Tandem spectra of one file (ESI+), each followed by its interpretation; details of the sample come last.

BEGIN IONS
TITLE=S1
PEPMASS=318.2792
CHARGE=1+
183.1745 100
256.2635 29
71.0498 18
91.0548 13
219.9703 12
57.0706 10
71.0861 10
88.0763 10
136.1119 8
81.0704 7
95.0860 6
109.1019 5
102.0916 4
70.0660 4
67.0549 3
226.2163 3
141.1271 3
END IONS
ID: C21H36NO+; most likely C21H36NO as [M]+. No structure assigned. Likely class: Benzene and substituted derivatives. Confidence 0.89. RT 257 s.
Structure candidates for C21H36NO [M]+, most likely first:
- CCCCCCCCC(=O)CCC[N+](C)(C)Cc1ccccc1 (in silico) (22%)
- none of these (78%)
Fragment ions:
- 183.1745: C12H23O+
- 136.1119: C9H14N+
- 109.1019: C8H13+
- 102.0916: C5H12NO+
- 95.0860: C7H11+
- 91.0548: C7H7+
- 88.0763: C4H10NO+
- 81.0704: C6H9+
- 71.0861: C5H11+
- 71.0498: C4H7O+
- 70.0660: C4H8N+
- 57.0706: C4H9+

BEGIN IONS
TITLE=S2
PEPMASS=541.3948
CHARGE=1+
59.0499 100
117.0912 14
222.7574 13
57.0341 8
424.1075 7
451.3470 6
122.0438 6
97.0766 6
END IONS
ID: Tentatively PPG (9), CC(O)COC(C)COC(C)COC(C)COC(C)COC(C)COC(C)COC(C)COC(C)CO (C27H56O10, [M+H]+). Likely class: Organooxygen compounds. Confidence 0.59. RT 259 s.
Structure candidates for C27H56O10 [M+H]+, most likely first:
- PPG (9), CC(O)COC(C)COC(C)COC(C)COC(C)COC(C)COC(C)COC(C)COC(C)CO (59%)
- none of these (41%)
Fragment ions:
- 117.0912: C6H13O2+
- 59.0499: C3H7O+
- 57.0341: C3H5O+

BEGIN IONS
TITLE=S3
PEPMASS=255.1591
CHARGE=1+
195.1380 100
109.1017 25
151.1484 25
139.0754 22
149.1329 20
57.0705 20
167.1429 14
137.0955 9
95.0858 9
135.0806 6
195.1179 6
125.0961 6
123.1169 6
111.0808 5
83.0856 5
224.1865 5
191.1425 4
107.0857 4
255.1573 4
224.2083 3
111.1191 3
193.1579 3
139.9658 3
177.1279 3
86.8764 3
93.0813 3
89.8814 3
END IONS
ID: C14H23O4+; most likely C14H22O4 as [M+H]+. No structure assigned. Confidence 0.90. RT 263 s.
Fragment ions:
- 255.1573: C14H23O4+ (precursor)
- 195.1380: C12H19O2+ loss of C2H4O2
- 191.1425: C13H19O+ loss of CH2O2 + H2O
- 167.1429: C11H19O+ loss of C3H4O3
- 151.1484: C11H19+
- 149.1329: C11H17+
- 139.0754: C8H11O2+
- 137.0955: C9H13O+
- 135.0806: C9H11O+
- 125.0961: C8H13O+
- 123.1169: C9H15+
- 111.0808: C7H11O+
- 109.1017: C8H13+
- 107.0857: C8H11+
- 95.0858: C7H11+
- 83.0856: C6H11+
- 57.0705: C4H9+

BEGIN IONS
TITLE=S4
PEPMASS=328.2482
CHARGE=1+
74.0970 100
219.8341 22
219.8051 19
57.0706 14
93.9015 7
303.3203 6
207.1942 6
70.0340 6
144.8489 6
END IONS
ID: C18H34NO4+; most likely C18H33NO4 as [M+H]+. No structure assigned. Likely class: Carboxylic acids and derivatives. A better scan would help confirm this. Confidence 0.87. RT 264 s.
Fragment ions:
- 74.0970: C4H12N+
- 57.0706: C4H9+

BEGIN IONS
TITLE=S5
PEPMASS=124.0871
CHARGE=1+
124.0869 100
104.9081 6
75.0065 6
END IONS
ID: Best ion formula, uncertain: C6H10N3+. A better scan would help confirm this. RT 267 s.

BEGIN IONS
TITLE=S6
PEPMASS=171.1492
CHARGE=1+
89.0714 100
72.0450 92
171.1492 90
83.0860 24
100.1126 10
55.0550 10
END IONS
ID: C9H19N2O+; most likely C9H18N2O as [M+H]+. No structure assigned. Confidence 0.90. RT 275 s.
Structure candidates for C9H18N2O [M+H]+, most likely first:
- 3-Cyclohexyl-1,1-dimethylurea, CN(C)C(=O)NC1CCCCC1 (28%)
- none of these (72%)
Fragment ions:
- 171.1492: C9H19N2O+ (precursor)
- 100.1126: C6H14N+ loss of C3H5NO
- 89.0714: C3H9N2O+ loss of C6H10
- 83.0860: C6H11+ loss of C3H8N2O
- 72.0450: C3H6NO+ loss of C6H13N
- 55.0550: C4H7+

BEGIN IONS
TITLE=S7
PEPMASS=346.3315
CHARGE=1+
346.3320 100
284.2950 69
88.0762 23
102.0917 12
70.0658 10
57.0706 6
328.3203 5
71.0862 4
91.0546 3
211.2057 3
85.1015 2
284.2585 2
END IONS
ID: [M+H]+ of C20H43NO3; a weak lead is 2-[2-(2-hydroxyethoxy)ethyl-tetradecylamino]ethanol, CCCCCCCCCCCCCCN(CCO)CCOCCO or something close to it. Confidence 0.53. RT 277 s.
Structure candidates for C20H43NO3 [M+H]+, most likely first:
- 2-[2-(2-hydroxyethoxy)ethyl-tetradecylamino]ethanol, CCCCCCCCCCCCCCN(CCO)CCOCCO (53%)
- none of these (47%)
Fragment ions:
- 346.3320: C20H44NO3+ (precursor)
- 284.2950: C18H38NO+ loss of C2H6O2
- 102.0917: C5H12NO+
- 91.0546: C7H7+
- 88.0762: C4H10NO+
- 71.0862: C5H11+
- 70.0658: C4H8N+
- 57.0706: C4H9+

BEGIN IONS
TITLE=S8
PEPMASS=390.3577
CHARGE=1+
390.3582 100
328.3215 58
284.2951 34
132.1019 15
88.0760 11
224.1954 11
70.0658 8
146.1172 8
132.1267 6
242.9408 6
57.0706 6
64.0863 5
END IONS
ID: Likely CCCCCCCCCCCCCCN(CCOCCO)CCOCCO or a close isomer (C22H47NO4, [M+H]+). Likely class: Organonitrogen compounds. Confidence 0.72. RT 279 s.
Structure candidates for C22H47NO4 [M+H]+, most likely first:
- CCCCCCCCCCCCCCN(CCOCCO)CCOCCO (72%)
- none of these (28%)
Fragment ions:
- 390.3582: C22H48NO4+ (precursor)
- 328.3215: C20H42NO2+ loss of C2H6O2
- 284.2951: C18H38NO+
- 146.1172: C7H16NO2+
- 132.1019: C6H14NO2+
- 88.0760: C4H10NO+
- 70.0658: C4H8N+
- 57.0706: C4H9+

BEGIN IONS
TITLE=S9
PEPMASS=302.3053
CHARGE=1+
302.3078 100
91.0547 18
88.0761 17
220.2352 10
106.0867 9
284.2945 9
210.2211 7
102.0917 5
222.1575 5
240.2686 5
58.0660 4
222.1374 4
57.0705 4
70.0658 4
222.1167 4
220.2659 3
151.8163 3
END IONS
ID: Composition C18H40NO2+; not identified further. RT 281 s.

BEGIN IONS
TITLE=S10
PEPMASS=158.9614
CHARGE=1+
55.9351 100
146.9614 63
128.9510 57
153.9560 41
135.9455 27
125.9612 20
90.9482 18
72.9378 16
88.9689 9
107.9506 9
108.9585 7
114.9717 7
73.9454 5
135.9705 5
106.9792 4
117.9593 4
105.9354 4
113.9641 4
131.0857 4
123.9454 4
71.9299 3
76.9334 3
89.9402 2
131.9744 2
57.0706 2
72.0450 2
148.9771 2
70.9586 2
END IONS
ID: Reads as inorganic or metal-containing ion. Confidence 0.80. RT 281 s.

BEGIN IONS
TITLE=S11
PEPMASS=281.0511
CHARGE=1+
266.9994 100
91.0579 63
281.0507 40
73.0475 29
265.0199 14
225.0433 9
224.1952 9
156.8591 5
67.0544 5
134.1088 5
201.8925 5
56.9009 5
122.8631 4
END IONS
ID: Reads as siloxane background ion. Confidence 0.95. RT 285 s.

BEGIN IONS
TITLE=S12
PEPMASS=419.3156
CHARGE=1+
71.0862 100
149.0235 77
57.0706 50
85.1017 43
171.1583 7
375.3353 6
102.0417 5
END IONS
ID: C26H43O4+; most likely C26H42O4 as [M+H]+. No structure assigned. Likely class: Benzene and substituted derivatives. Confidence 0.97. RT 286 s.
Structure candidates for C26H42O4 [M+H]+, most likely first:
- Diisononyl phthalate, CC(C)CCCCCCOC(=O)c1ccccc1C(=O)OCCCCCCC(C)C (30%)
- Bis(3,5,5-trimethylhexyl) phthalate, CC(CCOC(=O)c1ccccc1C(=O)OCCC(C)CC(C)(C)C)CC(C)(C)C (5%)
- bis(2,4-dimethylheptyl) benzene-1,2-dicarboxylate, CCCC(C)CC(C)COC(=O)c1ccccc1C(=O)OCC(C)CC(C)CCC (3%)
- none of these (62%)
Fragment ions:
- 149.0235: C8H5O3+
- 85.1017: C6H13+
- 71.0862: C5H11+
- 57.0706: C4H9+

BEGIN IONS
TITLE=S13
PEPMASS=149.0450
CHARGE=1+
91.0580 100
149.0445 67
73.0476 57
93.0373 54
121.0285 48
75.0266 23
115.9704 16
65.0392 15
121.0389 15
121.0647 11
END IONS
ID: No confident formula. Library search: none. RT 287 s.

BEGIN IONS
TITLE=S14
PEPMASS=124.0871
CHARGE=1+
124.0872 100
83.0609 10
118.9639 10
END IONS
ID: Composition C6H10N3+; not identified further. A better scan would help confirm this. Confidence 0.95. RT 289 s.
Fragment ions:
- 124.0872: C6H10N3+ (precursor)
- 83.0609: C4H7N2+ loss of C2H3N

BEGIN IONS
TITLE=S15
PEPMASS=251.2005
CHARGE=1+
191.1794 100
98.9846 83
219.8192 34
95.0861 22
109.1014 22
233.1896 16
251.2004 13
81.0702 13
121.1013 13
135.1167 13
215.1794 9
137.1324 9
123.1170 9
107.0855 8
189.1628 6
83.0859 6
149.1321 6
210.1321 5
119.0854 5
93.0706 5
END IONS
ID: Tentatively Sclareolide, CC1(C)CCCC2(C)C1CCC1(C)OC(=O)CC12 (C16H26O2, [M+H]+). Likely class: Naphthofurans. Confidence 0.64. RT 293 s.
Structure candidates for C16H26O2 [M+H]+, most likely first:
- Sclareolide, CC1(C)CCCC2(C)C1CCC1(C)OC(=O)CC12 (64%)
- CC1CCC2C(C)(C)CCCC23OC(=O)CC13C (7%)
- CC1CC2C(C)(C)CCCC2(C)C2CC(=O)OC12 (6%)
- CC1CCC2C(C)(C)CCCC23CC(=O)OC13C (5%)
- CC1CCCC2(C)C1CCC(C)C21CCC(=O)O1 (3%)
- none of these (15%)
Fragment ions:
- 251.2004: C16H27O2+ (precursor)
- 233.1896: C16H25O+ loss of H2O
- 215.1794: C16H23+ loss of 2 H2O
- 191.1794: C14H23+ loss of C2H4O2
- 149.1321: C11H17+
- 137.1324: C10H17+
- 135.1167: C10H15+
- 123.1170: C9H15+
- 121.1013: C9H13+
- 119.0854: C9H11+
- 109.1014: C8H13+
- 107.0855: C8H11+
- 95.0861: C7H11+
- 93.0706: C7H9+
- 83.0859: C6H11+
- 81.0702: C6H9+

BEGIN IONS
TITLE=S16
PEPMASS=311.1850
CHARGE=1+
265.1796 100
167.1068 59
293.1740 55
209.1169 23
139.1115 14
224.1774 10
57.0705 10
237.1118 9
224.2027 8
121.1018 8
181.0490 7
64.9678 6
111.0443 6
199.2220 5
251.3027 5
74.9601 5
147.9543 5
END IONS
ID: C17H27O5+; most likely C17H26O5 as [M+H]+. No structure assigned. A better scan would help confirm this. Confidence 0.77. RT 295 s.
Fragment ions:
- 265.1796: C16H25O3+ loss of CH2O2
- 237.1118: C13H17O4+ loss of C4H10O
- 209.1169: C12H17O3+
- 167.1068: C10H15O2+
- 139.1115: C9H15O+
- 121.1018: C9H13+
- 111.0443: C6H7O2+
- 57.0705: C4H9+

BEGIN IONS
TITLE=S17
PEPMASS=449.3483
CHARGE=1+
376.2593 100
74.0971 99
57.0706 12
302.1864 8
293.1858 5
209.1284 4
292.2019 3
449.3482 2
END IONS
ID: Ranked ion formulas (unconfirmed): C25H45N4O3+, score 0.70. The first would be C25H44N4O3 as [M+H]+. If C25H45N4O3+: fragments: 376.2593 C21H34N3O3+, 293.1858 C16H25N2O3+, 74.0971 C4H12N+, 57.0706 C4H9+. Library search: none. RT 297 s.

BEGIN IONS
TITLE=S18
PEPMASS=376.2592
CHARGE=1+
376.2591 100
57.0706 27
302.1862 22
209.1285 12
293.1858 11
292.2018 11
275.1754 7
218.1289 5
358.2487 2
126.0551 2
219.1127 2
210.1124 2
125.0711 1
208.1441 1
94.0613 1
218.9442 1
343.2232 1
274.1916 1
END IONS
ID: [M+H]+ of C21H33N3O3, probably CC(C)(C)C(=O)Nc1cc(NC(=O)C(C)(C)C)cc(NC(=O)C(C)(C)C)c1. Likely class: Benzene and substituted derivatives. Confidence 0.75. RT 298 s.
Structure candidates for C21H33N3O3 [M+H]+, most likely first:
- CC(C)(C)C(=O)Nc1cc(NC(=O)C(C)(C)C)cc(NC(=O)C(C)(C)C)c1 (75%)
- none of these (25%)
Fragment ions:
- 376.2591: C21H34N3O3+ (precursor)
- 302.1862: C17H24N3O2+ loss of C4H10O
- 293.1858: C16H25N2O3+ loss of C5H9N
- 292.2018: C16H26N3O2+ (piece *Nc1cc(NC(=O)C(C)(C)C)cc(NC(=O)C(C)(C)C)c1)
- 275.1754: C16H23N2O2+ (piece *c1cc(NC(=O)C(C)(C)C)cc(NC(=O)C(C)(C)C)c1)
- 219.1127: C12H15N2O2+
- 218.1289: C12H16N3O+
- 210.1124: C11H16NO3+
- 209.1285: C11H17N2O2+
- 208.1441: C11H18N3O+
- 126.0551: C6H8NO2+
- 125.0711: C6H9N2O+
- 57.0706: C4H9+ (piece *C(C)(C)C)

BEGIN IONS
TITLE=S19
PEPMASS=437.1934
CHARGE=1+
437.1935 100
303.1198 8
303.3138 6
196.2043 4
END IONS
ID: Best ion formula, uncertain: C24H30NaO6+. RT 301 s.

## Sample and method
The study covers: Botrytis cinerea, Bacillus subtilis
Acquired on: Q Exactive HF
Study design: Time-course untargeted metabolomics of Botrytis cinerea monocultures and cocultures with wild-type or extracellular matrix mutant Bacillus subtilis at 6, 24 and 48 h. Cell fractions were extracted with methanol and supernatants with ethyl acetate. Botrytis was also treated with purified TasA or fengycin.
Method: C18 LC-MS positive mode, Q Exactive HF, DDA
Dataset: Botrytis-Bacillus - Interaction
